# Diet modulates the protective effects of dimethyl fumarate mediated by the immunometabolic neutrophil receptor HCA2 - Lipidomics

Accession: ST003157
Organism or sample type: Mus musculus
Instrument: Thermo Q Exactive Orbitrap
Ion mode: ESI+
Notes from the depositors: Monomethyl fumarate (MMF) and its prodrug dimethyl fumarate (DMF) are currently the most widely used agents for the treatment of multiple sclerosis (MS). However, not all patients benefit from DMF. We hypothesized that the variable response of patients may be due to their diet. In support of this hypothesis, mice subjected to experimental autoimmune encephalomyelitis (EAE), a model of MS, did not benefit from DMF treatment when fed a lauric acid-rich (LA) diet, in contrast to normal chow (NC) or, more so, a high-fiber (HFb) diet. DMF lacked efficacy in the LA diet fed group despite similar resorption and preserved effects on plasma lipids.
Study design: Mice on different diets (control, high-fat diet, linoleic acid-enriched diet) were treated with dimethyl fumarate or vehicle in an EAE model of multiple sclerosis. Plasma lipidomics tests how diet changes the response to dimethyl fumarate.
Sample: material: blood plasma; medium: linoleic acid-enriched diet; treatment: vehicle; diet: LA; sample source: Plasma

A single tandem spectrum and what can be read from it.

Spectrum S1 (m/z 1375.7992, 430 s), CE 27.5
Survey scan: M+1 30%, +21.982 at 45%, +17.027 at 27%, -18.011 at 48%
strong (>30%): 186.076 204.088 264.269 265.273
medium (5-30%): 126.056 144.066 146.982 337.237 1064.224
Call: Small ions: 144.066 C6H10NO3+, 126.056 C6H8NO2+. No confident formula. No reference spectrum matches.
